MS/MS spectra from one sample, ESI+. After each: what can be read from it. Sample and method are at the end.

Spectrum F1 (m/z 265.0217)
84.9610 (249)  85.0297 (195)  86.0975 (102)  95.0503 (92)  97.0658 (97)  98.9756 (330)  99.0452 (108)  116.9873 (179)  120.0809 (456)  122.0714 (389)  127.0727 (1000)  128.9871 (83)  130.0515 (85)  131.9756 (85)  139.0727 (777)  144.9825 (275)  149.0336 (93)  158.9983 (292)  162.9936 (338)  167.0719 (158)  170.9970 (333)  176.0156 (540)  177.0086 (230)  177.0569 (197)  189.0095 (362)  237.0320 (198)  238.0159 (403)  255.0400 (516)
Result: Unassigned. Retention time: 36 s.

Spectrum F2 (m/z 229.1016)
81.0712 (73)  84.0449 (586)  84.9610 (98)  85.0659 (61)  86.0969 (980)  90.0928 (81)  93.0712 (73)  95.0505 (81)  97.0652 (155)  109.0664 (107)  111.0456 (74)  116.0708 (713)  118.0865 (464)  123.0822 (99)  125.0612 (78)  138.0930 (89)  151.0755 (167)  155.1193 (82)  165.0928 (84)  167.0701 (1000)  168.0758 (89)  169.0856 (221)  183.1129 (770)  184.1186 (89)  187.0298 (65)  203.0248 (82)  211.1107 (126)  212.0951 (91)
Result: Low-mass fragments fit 118.0865 C5H12NO2+, 116.0708 C5H10NO2+, 97.0652 C6H9O+, 86.0969 C5H12N+, 84.0449 C4H6NO+. Often a marker: 86.0969 (leucine or isoleucine immonium), 84.0449 (glutamate or glutamine fragment); isomers are possible. Retention time: 48 s.

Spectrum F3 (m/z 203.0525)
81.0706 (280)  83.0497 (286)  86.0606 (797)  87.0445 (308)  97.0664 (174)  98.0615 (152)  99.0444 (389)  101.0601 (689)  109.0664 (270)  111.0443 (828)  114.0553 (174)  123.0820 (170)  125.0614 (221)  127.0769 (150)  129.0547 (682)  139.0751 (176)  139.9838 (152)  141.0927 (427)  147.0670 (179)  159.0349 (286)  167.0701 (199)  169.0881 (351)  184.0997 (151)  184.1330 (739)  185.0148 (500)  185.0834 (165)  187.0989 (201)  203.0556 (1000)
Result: Low-mass fragments fit 101.0601 C5H9O2+, 87.0445 C4H7O2+. Retention time: 52 s.

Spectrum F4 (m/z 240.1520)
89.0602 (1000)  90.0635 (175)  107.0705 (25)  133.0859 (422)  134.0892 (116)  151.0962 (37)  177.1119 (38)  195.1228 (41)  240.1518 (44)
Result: [M+H]+ of C10H22O6, probably pentaethylene glycol, OCCOCCOCCOCCOCCO. What was isolated is the M+1 isotope of that ion. Retention time: 65 s.

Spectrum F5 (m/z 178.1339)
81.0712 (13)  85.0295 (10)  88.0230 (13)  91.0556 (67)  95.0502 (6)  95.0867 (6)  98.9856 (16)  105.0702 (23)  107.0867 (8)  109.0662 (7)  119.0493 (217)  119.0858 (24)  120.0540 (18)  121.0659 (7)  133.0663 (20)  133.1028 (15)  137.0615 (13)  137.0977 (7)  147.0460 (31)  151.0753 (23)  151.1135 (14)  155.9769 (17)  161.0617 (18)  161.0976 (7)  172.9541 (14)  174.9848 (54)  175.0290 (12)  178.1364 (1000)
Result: Low-mass fragments fit 119.0858 C9H11+, 105.0702 C8H9+. Retention time: 71 s.

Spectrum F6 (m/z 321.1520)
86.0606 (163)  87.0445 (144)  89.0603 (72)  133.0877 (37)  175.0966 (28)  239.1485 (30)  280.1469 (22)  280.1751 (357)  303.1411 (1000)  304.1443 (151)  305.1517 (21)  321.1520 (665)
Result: Mass differences fit H2O to 303.1411. Low-mass fragments fit 89.0603 C4H9O2+, 87.0445 C4H7O2+, 86.0606 C4H8NO+. Retention time: 80 s.

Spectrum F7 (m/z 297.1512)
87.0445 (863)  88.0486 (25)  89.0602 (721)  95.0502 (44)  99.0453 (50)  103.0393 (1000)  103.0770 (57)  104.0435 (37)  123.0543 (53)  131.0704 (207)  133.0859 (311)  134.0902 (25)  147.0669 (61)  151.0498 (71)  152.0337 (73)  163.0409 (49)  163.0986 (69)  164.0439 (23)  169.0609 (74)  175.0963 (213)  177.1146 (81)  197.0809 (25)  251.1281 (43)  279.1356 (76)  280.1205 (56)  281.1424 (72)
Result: Likely magnesium adduct ion: MgC10H24N3O4Na+. Retention time: 87 s.

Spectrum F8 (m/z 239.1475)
81.0712 (50)  89.0602 (1000) [C4H9O2+]  93.0712 (51)  95.0497 (96) [C6H7O+]  95.0869 (58)  99.0445 (96) [C5H7O2+]  103.0757 (98) [C5H11O2+]  109.0663 (66)  111.0807 (82) [C7H11O+]  121.0665 (55)  123.0807 (76) [C8H11O+]  133.0860 (433)  135.0823 (56)  139.0769 (49)  153.0929 (50)  163.0772 (54)  165.0932 (51)  167.0710 (49)  177.0930 (63)  177.1142 (62)  179.0696 (92)  181.0854 (104)  193.0884 (52)  194.9433 (133)  195.1255 (164)  217.9627 (124)  221.0842 (61)  223.0959 (81)
Result: Best ion formula, uncertain: C10H23O6+. A better scan would help confirm this. Retention time: 88 s.
Chance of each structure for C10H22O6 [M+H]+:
  pentaethylene glycol, OCCOCCOCCOCCOCCO, p=0.27
  something else, p=0.73

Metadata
Source given for the study: environmental samples
Instrument: Q Exactive
Study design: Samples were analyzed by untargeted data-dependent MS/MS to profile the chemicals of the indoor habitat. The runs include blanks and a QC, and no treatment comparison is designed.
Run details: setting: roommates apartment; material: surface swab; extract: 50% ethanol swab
Data set: MS Human Habitat Group 4
Accession: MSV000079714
